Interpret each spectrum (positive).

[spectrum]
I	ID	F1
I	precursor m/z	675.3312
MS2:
- 112.085 ... 1
- 140.081 ... 1 [C6H10N3O+]
- 145.052 ... 1 [C9H7NO+•]
- 157.108 ... 1 [C6H13N4O+]
- 163.060 ... 3
- 199.105 ... 2 [C7H13N5O2+•]
- 215.137 ... 2
- 225.121 ... 1 [C11H17N2O3+]
- 226.123 ... 1
- 227.102 ... 3
- 241.127 ... 8
- 242.134 ... 2
- 243.136 ... 1 [C16H19O2+]
- 258.153 ... 1
- 259.093 ... 2 [C11H11N6O2+]
- 269.125 ... 5 [C12H13N8+]
- 270.126 ... 1
- 286.150 ... 2 [C11H20N5O4+]
- 340.189 ... 1 [C21H26NO3+]
- 354.212 ... 1
- 362.096 ... 3
- 365.106 ... 1
- 371.237 ... 1
- 382.207 ... 1 [C17H28N5O5+]
- 483.264 ... 2
- 500.284 ... 1
- 511.251 ... 2
- 512.249 ... 1
- 528.277 ... 2
- 529.268 ... 4
- 546.290 ... 5
- 547.293 ... 1
- 657.309 ... 1
- 658.303 ... 12 [C27H44N7O12+ (NH3 lost)]
- 659.306 ... 4
- 675.330 ... 100 [C27H47N8O12+ (precursor)]
Ion C27H47N8O12+, likely [M+H]+ of C27H46N8O12; structure open. Retention time: 0.5 min.
Candidates for C27H46N8O12 [M+H]+, with the chance of each: CC(C)CC(NC(=O)C(CCC(=O)O)NC(=O)C(N)CCCN=C(N)N)C(=O)NC(CCC(=O)O)C(=O)NC(CCC(=O)O)C(=O)O: 0.16; CCC(C)C(NC(=O)C(CCC(=O)O)NC(=O)C(N)CCCNC(=N)N)C(=O)NC(CCC(=O)O)C(=O)NC(CCC(=O)O)C(=O)O (in silico): 0.05; none of these: 0.79

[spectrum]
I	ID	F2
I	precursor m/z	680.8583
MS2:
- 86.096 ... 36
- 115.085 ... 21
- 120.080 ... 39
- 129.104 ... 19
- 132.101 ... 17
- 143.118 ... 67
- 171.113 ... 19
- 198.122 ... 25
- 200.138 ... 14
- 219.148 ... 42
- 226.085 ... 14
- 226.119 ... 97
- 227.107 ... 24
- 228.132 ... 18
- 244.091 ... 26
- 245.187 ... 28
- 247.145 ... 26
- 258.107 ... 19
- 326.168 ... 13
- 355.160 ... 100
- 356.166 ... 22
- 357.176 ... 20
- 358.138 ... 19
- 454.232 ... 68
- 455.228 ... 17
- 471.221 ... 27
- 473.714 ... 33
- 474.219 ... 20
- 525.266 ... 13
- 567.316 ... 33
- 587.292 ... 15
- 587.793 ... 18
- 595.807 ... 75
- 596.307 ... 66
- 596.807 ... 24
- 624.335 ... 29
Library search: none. No formula scored well. Small ions: 143.118 C7H15N2O+, 132.101 C6H14NO2+, 120.080 C8H10N+, 86.096 C5H12N+. Possible markers: 120.080 (phenylalanine immonium), 86.096 (leucine or isoleucine immonium). Retention time: 4.5 min.

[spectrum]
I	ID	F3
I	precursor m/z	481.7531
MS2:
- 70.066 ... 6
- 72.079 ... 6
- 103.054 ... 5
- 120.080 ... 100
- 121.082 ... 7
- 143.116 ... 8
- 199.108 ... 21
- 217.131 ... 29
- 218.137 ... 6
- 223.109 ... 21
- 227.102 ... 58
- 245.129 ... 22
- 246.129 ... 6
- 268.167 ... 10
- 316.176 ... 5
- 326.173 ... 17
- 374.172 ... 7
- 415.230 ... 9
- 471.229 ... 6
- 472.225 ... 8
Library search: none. No formula scored well. Small ions: 120.080 C8H10N+, 103.054 C8H7+, 70.066 C4H8N+. Possible markers: 120.080 (phenylalanine immonium). Retention time: 4.5 min.

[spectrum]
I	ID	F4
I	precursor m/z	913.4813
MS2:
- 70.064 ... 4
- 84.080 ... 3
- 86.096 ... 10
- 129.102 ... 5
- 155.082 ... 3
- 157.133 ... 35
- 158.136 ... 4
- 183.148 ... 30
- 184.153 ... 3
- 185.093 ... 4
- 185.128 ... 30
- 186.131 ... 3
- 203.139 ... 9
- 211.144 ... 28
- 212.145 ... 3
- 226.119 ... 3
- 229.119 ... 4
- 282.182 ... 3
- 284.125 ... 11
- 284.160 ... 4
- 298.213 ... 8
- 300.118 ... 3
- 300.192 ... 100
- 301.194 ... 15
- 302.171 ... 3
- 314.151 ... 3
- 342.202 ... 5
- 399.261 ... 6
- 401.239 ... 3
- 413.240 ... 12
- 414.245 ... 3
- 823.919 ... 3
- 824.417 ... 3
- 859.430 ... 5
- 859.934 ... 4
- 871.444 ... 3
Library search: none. No formula scored well. Small ions: 157.133 C8H17N2O+, 129.102 C6H13N2O+, 86.096 C5H12N+. Retention time: 4.6 min.

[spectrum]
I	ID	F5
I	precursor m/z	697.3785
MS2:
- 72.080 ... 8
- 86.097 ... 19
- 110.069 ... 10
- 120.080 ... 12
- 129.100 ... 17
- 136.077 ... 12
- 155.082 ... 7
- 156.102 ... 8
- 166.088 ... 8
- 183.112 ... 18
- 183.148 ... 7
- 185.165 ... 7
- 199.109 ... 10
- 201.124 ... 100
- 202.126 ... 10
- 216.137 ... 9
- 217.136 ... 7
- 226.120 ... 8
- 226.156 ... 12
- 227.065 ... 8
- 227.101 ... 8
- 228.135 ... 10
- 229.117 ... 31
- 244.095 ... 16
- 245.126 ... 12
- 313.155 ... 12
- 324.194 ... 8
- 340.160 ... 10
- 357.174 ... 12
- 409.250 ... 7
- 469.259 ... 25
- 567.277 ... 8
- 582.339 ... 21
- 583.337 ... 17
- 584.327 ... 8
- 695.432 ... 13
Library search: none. No formula scored well. Small ions: 120.080 C8H10N+, 72.080 C4H10N+. Retention time: 4.8 min.

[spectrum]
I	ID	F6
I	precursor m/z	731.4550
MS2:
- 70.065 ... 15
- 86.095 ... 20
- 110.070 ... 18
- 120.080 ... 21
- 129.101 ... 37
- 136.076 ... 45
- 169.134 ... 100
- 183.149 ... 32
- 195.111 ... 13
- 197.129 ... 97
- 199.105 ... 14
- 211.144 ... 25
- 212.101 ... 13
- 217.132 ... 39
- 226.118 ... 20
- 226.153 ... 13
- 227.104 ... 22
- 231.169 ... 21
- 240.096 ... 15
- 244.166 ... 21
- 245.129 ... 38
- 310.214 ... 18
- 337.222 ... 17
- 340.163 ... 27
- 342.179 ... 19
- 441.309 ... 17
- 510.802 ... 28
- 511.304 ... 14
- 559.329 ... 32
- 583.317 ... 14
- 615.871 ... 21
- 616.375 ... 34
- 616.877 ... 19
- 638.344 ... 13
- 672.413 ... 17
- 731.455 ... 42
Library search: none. No formula scored well. Small ions: 120.080 C8H10N+, 110.070 C5H8N3+, 86.095 C5H12N+, 70.065 C4H8N+. Possible markers: 120.080 (phenylalanine immonium), 110.070 (histidine immonium), 86.095 (leucine or isoleucine immonium). Retention time: 4.8 min.

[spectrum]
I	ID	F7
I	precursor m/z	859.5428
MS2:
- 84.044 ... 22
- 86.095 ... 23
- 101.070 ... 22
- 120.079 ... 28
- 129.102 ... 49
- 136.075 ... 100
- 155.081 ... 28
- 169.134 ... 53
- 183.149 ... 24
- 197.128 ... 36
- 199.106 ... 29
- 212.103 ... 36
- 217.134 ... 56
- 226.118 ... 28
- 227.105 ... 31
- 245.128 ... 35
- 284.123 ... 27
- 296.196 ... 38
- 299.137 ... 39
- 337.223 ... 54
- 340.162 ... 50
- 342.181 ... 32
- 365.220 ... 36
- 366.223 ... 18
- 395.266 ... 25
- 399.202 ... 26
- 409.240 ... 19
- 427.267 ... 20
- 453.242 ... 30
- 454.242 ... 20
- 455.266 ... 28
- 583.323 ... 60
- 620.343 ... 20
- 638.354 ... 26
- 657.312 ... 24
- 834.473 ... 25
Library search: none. No formula scored well. Small ions: 155.081 C7H11N2O2+, 129.102 C6H13N2O+, 101.070 C4H9N2O+, 84.044 C4H6NO+. Possible markers: 84.044 (glutamate or glutamine fragment). Retention time: 5.0 min.

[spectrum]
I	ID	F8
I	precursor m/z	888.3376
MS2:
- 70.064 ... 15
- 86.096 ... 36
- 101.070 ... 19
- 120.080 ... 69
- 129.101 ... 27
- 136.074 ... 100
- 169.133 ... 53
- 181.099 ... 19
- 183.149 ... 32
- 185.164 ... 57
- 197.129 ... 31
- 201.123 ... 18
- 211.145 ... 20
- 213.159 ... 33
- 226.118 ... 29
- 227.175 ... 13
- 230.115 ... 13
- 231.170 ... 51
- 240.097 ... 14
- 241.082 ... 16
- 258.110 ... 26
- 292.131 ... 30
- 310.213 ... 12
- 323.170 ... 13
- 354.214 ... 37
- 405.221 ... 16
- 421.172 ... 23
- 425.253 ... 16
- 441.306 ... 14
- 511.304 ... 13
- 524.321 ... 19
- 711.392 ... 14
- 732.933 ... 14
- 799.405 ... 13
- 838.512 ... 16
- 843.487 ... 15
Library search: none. No formula scored well. Small ions: 169.133 C9H17N2O+, 120.080 C8H10N+, 101.070 C4H9N2O+, 86.096 C5H12N+, 70.064 C4H8N+. Possible markers: 120.080 (phenylalanine immonium), 86.096 (leucine or isoleucine immonium). Retention time: 5.1 min.

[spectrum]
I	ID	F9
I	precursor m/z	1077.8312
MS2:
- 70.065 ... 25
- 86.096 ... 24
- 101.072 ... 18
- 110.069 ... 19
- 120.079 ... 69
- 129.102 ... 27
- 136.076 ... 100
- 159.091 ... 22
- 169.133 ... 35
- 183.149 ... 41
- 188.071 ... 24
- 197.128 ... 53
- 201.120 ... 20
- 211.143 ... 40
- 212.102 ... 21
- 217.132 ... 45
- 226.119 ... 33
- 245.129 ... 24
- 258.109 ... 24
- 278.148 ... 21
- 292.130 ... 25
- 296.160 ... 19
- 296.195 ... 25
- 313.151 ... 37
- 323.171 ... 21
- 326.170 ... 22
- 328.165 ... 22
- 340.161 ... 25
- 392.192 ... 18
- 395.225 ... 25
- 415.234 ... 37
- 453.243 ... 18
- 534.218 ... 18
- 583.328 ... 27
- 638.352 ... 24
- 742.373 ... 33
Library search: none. No formula scored well. Small ions: 169.133 C9H17N2O+, 159.091 C10H11N2+, 136.076 C8H10NO+, 86.096 C5H12N+, 70.065 C4H8N+. Possible markers: 159.091 (tryptophan immonium), 136.076 (tyrosine immonium), 86.096 (leucine or isoleucine immonium). Retention time: 5.2 min.

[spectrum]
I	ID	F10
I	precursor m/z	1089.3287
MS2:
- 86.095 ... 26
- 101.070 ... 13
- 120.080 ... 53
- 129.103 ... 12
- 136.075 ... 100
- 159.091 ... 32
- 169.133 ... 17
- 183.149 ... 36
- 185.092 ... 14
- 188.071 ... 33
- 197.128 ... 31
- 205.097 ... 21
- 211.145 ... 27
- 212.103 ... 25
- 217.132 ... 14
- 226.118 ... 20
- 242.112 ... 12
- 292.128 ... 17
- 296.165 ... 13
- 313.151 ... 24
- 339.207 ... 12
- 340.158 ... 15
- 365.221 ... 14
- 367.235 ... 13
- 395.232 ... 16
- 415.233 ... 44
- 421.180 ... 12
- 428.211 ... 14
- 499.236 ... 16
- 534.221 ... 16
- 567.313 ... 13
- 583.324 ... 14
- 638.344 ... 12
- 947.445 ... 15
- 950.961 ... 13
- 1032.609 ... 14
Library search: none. No formula scored well. Small ions: 169.133 C9H17N2O+, 159.091 C10H11N2+, 136.075 C8H10NO+, 120.080 C8H10N+, 86.095 C5H12N+. Possible markers: 159.091 (tryptophan immonium), 136.075 (tyrosine immonium), 120.080 (phenylalanine immonium). Retention time: 5.2 min.

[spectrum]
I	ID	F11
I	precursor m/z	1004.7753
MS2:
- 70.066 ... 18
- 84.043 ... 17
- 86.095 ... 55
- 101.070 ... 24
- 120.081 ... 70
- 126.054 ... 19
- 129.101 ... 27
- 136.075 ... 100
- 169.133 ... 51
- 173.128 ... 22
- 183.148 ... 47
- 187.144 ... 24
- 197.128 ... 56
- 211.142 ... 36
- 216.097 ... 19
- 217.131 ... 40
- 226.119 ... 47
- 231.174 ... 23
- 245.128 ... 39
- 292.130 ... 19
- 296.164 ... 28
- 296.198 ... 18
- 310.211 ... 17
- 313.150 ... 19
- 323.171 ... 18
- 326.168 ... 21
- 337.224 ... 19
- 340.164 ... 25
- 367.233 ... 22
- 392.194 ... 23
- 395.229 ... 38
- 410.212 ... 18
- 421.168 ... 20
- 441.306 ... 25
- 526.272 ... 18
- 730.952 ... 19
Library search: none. No formula scored well. Small ions: 169.133 C9H17N2O+, 120.081 C8H10N+, 101.070 C4H9N2O+, 86.095 C5H12N+. Possible markers: 120.081 (phenylalanine immonium), 86.095 (leucine or isoleucine immonium). Retention time: 5.2 min.

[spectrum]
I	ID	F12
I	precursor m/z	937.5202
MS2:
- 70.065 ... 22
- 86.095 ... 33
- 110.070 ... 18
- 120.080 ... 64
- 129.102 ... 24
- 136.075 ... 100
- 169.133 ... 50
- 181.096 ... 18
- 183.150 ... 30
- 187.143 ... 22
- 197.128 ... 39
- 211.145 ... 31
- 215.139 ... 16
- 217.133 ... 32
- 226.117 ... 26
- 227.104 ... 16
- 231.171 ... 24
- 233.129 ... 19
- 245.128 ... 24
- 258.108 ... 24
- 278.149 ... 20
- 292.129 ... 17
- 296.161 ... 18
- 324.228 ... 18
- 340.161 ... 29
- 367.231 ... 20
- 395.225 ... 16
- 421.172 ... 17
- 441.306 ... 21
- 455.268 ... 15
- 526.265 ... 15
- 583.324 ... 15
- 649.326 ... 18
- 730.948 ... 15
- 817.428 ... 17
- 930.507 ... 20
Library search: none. No formula scored well. Small ions: 169.133 C9H17N2O+, 136.075 C8H10NO+, 129.102 C6H13N2O+, 120.080 C8H10N+, 110.070 C5H8N3+, 70.065 C4H8N+. Possible markers: 136.075 (tyrosine immonium), 120.080 (phenylalanine immonium), 110.070 (histidine immonium). Retention time: 5.3 min.

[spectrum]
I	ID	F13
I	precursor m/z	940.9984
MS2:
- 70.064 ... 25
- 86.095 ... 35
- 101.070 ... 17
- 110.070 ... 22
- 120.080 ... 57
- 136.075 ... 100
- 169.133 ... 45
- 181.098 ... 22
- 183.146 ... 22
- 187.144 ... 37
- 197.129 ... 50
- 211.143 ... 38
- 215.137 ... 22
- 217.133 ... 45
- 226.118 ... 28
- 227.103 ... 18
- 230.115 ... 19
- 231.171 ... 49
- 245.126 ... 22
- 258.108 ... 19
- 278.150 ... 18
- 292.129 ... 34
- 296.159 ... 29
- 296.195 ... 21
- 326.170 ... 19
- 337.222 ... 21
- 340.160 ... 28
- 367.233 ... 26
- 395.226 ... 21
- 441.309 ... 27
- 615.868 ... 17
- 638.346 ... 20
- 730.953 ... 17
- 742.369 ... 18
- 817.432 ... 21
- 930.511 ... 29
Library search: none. No formula scored well. Small ions: 169.133 C9H17N2O+, 136.075 C8H10NO+, 120.080 C8H10N+, 110.070 C5H8N3+, 101.070 C4H9N2O+, 86.095 C5H12N+. Possible markers: 136.075 (tyrosine immonium), 120.080 (phenylalanine immonium), 110.070 (histidine immonium). Retention time: 5.3 min.

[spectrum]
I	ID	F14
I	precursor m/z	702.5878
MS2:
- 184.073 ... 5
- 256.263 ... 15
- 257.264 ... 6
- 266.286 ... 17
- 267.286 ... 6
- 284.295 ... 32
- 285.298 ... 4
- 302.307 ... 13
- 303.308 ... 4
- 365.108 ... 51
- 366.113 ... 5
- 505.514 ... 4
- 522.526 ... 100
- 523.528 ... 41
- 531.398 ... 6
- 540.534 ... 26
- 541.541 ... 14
Composition C40H80NO8+; not identified further. This scan alone may not settle the call. Retention time: 10.6 min.

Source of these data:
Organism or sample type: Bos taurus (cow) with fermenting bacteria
Mass spectrometer: maXis
Preparation in this study: Ethanol-water extraction (FoodOmics protocol); C18 reverse-phase UHPLC, Bruker maXis Impact HD, ESI positive, MS and MS/MS; sulfadimethoxine internal standard.
Study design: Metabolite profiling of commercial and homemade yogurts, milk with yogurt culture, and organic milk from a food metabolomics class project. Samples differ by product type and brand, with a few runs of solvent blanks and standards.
This injection: method: C18 reverse phase, positive ESI, maXis Impact; brand: homemade (Horizon milk + Voskos yogurt); material: milk with yogurt culture; extract: ethanol-water (19:1)
Data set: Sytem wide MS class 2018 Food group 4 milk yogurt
Tags: yogurt, milk, food, GFOP
MassIVE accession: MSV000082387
